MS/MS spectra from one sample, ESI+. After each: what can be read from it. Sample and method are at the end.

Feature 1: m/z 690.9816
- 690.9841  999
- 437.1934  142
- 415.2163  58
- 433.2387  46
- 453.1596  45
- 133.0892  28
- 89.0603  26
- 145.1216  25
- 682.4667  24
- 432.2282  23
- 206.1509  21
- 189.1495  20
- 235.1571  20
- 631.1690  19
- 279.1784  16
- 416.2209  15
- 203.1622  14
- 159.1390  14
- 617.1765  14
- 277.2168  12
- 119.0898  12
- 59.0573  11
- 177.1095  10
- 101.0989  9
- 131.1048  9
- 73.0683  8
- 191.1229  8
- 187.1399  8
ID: Low-mass fragments fit 159.1390 C9H19O2+, 89.0603 C4H9O2+. Often a marker: 89.0603 (polyethylene glycol unit); isomers are possible. Formula: undetermined. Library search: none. Observed at 42 s.

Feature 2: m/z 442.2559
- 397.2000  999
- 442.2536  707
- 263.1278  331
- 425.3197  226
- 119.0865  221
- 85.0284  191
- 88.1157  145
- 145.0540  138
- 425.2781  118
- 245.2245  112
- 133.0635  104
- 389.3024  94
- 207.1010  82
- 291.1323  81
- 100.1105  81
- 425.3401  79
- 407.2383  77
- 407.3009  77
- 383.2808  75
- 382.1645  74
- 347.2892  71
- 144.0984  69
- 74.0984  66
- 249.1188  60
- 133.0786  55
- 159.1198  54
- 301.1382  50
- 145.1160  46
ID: Neutral losses: C2H7N to 397.2000. Low-mass fragments fit 119.0865 C9H11+, 85.0284 C4H5O2+. Formula: undetermined. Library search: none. Observed at 71 s.

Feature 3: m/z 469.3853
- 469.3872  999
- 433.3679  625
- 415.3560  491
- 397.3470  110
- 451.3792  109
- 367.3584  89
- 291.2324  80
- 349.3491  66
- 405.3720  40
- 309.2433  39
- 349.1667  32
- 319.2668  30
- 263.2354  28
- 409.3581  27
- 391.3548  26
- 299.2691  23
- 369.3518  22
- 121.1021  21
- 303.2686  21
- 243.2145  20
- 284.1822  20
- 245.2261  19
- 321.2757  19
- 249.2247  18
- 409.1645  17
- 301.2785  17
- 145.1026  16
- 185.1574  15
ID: C28H53O5+; most likely C28H52O5 as [M+H]+. No structure assigned. Estimated probability 0.86. Observed at 81 s.
Peak assignments: 263.2354: C18H31O+; 309.2433: C19H33O3+; 349.3491: C24H45O+; 367.3584: C24H47O2+; 391.3548: C26H47O2+ (C2H6O3 lost); 397.3470: C28H45O+ (H8O4 lost); 405.3720: C27H49O2+ (CH2O2 + H2O lost); 415.3560: C28H47O2+ (3 H2O lost); 433.3679: C28H49O3+ (2 H2O lost); 451.3792: C28H51O4+ (H2O lost); 469.3872: C28H53O5+ precursor

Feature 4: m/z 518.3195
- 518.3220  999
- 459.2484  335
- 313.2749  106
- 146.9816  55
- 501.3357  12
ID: Tentatively the lipid LPC 16:0 (C24H50NO7P, [M+Na]+). Estimated probability 0.63. Observed at 91 s.
Peak assignments: 146.9816: C2H5NaO4P+; 313.2749: C19H37O3+; 459.2484: C21H41NaO7P+ (C3H9N lost); 518.3220: C24H50NNaO7P+ precursor

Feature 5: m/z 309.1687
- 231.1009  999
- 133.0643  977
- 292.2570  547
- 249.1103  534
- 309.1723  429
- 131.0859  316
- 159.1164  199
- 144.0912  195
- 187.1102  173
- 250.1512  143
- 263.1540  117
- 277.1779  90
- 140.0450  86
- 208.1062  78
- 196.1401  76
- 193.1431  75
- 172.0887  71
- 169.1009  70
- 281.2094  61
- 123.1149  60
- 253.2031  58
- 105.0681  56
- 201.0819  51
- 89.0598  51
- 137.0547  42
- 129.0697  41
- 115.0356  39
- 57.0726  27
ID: Best ion formula, uncertain: C17H25O5+. This spectrum alone may not be enough to confirm it. Estimated probability 0.63. Observed at 76 s.
Peak assignments: 129.0697: C10H9+; 131.0859: C10H11+; 133.0643: C9H9O+; 159.1164: C12H15+; 169.1009: C13H13+; 193.1431: C9H21O4+; 231.1009: C14H15O3+ (C3H10O2 lost); 309.1723: C17H25O5+ precursor

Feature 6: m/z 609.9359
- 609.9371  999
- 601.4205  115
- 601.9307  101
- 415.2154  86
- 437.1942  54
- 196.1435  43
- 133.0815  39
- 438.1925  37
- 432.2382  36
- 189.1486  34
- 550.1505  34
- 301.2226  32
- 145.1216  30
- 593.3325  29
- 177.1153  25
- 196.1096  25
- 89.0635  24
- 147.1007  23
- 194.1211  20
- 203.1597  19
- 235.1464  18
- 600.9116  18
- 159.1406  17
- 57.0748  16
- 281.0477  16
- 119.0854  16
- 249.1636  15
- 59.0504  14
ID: Low-mass fragments fit 119.0854 C9H11+, 59.0504 C3H7O+. Formula: undetermined. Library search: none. Observed at 38 s.

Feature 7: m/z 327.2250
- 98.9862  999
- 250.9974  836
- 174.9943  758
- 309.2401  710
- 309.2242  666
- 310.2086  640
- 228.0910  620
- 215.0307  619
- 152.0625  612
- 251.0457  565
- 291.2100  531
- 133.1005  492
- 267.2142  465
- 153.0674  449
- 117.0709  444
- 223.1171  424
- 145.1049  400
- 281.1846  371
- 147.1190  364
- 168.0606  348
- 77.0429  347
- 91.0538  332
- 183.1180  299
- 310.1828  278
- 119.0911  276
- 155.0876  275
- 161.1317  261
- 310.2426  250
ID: Neutral losses: C2H6O to 281.1846. Low-mass fragments fit 117.0709 C9H9+, 91.0538 C7H7+. Often a marker: 91.0538 (benzyl or tropylium); isomers are possible. Formula: undetermined. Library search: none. Observed at 47 s.

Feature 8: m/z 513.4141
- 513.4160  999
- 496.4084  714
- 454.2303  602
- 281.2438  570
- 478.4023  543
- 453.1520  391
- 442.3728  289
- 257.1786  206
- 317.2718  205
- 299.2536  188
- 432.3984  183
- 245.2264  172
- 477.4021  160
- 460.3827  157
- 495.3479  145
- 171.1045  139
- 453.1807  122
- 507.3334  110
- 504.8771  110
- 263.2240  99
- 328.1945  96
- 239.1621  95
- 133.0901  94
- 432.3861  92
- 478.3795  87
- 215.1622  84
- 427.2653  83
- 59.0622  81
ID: Neutral losses: H2O + NH3 to 478.3795. Formula: undetermined. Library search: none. Observed at 79 s.

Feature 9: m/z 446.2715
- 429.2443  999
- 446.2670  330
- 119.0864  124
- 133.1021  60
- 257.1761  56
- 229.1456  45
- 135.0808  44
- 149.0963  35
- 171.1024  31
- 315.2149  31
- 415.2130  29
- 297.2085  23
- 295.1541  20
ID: Neutral losses: NH3 to 429.2443. Candidate ion formulas, none certain: C26H40NO3S+ (score 0.60, explains 85%). If C26H40NO3S+: fragments: 429.2443 C26H37O3S+, 135.0808 C9H11O+, 133.1021 C10H13+, 119.0864 C9H11+. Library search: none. Observed at 51 s.

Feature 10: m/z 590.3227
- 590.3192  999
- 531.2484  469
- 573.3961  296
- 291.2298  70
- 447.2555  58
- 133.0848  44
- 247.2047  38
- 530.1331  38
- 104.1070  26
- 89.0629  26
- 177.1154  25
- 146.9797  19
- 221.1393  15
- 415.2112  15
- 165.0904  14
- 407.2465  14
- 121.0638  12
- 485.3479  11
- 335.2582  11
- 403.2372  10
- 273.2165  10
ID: Tentatively the lipid LPC 22:6 (C30H50NO7P, [M+Na]+). A better scan would help confirm this. Estimated probability 0.68. Observed at 77 s.
Peak assignments: 104.1070: C5H14NO+; 291.2298: C17H32NaO2+; 447.2555: C29H35O4+; 531.2484: C27H41NaO7P+ (C3H9N lost); 590.3192: C30H50NNaO7P+ precursor

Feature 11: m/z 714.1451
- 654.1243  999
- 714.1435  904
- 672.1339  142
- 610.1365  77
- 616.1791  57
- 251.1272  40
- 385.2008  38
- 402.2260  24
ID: Neutral losses: C2H2O to 672.1339, C2H4O2 to 654.1243. Formula: undetermined. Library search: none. Observed at 56 s.

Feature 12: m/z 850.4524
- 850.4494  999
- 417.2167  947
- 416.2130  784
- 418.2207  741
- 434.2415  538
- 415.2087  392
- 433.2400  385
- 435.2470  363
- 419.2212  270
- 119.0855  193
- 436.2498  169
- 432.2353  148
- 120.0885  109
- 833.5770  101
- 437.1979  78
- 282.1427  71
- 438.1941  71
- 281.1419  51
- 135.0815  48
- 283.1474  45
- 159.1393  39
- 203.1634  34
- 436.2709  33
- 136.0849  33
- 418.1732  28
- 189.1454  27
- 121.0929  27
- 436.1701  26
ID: Low-mass fragments fit 135.0815 C9H11O+, 119.0855 C9H11+. Formula: undetermined. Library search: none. Observed at 39 s.

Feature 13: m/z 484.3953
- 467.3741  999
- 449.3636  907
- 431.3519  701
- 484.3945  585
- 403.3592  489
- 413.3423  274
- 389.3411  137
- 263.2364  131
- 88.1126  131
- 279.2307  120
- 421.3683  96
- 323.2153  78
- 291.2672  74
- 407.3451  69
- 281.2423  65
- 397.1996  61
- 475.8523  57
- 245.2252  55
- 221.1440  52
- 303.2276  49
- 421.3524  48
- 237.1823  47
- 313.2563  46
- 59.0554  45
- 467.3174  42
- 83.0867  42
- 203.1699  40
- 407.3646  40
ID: Low-mass fragments fit 88.1126 C5H14N+. Candidate ion formulas, none certain: C28H54NO5+ (score 0.44, explains 79%). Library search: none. Observed at 79 s.

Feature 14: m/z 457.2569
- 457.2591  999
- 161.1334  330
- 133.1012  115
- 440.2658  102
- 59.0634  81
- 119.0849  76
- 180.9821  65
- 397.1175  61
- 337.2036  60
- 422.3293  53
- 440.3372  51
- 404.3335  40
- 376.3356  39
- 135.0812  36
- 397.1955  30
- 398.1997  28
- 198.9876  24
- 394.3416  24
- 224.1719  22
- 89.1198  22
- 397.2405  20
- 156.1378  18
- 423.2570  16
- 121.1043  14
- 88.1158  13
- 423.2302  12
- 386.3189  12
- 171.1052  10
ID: Low-mass fragments fit 161.1334 C12H17+, 135.0812 C9H11O+, 133.1012 C10H13+. Formula: undetermined. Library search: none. Observed at 56 s.

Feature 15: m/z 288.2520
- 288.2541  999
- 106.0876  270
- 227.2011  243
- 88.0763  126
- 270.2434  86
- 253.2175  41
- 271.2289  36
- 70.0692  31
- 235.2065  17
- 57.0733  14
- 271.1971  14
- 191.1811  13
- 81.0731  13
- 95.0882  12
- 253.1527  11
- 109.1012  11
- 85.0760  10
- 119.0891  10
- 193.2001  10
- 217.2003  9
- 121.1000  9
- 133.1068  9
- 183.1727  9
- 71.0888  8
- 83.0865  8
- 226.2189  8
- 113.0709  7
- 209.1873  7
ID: Neutral losses: H2O to 270.2434. Low-mass fragments fit 88.0763 C4H10NO+. Formula: undetermined. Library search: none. Observed at 55 s.

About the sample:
Sample origin: Homo sapiens
Material: postmortem serum
Clinical group: Sudden Infant Death Syndrome
Method: positive mode
Dataset: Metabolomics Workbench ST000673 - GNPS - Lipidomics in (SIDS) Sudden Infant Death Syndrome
